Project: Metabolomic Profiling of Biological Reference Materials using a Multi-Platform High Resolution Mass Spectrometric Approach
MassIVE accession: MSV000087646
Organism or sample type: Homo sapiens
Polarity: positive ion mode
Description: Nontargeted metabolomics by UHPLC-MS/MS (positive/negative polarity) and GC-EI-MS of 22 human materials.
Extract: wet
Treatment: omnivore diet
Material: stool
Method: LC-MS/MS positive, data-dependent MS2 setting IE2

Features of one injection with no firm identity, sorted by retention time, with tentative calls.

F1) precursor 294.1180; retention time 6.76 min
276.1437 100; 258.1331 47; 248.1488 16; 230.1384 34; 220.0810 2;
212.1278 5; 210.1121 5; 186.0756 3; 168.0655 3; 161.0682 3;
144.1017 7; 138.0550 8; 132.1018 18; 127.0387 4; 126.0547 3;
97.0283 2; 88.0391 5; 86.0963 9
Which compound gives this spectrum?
Ion formula probably C11H20NO8+. Much of the strong signal is not assigned to this ion.

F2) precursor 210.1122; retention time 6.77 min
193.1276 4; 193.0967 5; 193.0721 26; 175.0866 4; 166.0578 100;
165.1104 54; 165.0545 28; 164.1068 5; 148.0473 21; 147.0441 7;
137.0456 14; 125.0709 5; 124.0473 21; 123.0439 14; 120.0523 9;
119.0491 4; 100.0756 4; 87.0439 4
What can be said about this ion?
Ion formula probably C11H16NO3+. Much of the strong signal is not assigned to this ion.

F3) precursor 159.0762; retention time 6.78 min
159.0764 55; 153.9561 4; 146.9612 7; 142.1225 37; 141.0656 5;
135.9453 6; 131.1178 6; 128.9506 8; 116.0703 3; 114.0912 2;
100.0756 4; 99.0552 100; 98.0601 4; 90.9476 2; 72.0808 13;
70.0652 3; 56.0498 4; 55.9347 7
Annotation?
Ion formula probably C6H11N2O3+.
Possible structures for C6H10N2O3 [M+H]+ (probability): 40% 2-(5-methyl-2-oxoimidazolidin-4-yl)acetic acid, CC1NC(=O)NC1CC(=O)O; 60% other
Peak assignments: 72.0808 C4H10N+ (C2HNO3 lost); 99.0552 C4H7N2O+ (C2H4O2 lost); 100.0756 C5H10NO+ (CHNO2 lost); 141.0656 C6H9N2O2+ (H2O lost); 159.0764 C6H11N2O3+ precursor

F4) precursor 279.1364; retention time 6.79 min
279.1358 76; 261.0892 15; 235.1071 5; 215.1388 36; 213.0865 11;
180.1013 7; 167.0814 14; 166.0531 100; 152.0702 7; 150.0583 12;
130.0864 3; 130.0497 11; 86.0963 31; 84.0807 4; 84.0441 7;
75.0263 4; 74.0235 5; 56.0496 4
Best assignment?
Ion C11H23N2O4S+, likely [M+H]+ of C11H22N2O4S; structure open.
Peak assignments: 74.0235 C2H4NO2+; 84.0441 C4H6NO+; 84.0807 C5H10N+; 86.0963 C5H12N+; 130.0497 C5H8NO3+; 150.0583 C5H12NO2S+; 152.0702 C8H10NO2+; 166.0531 C5H12NO3S+; 167.0814 C8H11N2O2+; 180.1013 C10H14NO2+ (CH9NO2S lost); 215.1388 C10H19N2O3+ (CH4OS lost); 279.1358 C11H23N2O4S+ precursor

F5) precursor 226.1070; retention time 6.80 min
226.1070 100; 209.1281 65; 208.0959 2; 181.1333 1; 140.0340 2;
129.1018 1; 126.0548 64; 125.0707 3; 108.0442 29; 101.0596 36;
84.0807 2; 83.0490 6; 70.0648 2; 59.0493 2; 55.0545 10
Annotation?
Ion C11H16NO4+, likely [M+H]+ of C11H15NO4; structure open.
Peak assignments: 55.0545 C4H7+; 83.0490 C5H7O+; 101.0596 C5H9O2+; 108.0442 C6H6NO+; 126.0548 C6H8NO2+; 226.1070 C11H16NO4+ precursor

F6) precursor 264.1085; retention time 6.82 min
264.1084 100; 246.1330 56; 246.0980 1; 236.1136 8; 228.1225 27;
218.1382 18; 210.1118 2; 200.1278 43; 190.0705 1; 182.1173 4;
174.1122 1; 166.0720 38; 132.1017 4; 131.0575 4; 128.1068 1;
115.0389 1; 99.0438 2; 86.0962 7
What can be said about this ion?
Precursor loses CO to 236.1136. By mass alone: 166.0720 C6H8N5O+, 132.1017 C6H14NO2+, 86.0962 C5H12N+. No formula scored well. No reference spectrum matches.

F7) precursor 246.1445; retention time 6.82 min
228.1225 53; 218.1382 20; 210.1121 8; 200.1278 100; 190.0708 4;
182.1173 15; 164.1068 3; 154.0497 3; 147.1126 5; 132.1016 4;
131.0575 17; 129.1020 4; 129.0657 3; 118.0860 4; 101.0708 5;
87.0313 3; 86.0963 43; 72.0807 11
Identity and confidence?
Ion C10H20N3O4+, likely [M+H]+ of C10H19N3O4; structure open.

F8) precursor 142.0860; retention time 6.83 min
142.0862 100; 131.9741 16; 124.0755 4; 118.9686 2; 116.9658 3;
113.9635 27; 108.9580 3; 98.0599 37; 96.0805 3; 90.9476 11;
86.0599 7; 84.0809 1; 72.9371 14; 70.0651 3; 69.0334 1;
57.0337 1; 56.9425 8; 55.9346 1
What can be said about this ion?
Composition C7H12NO2+; not identified further. Possibly formed in the source.
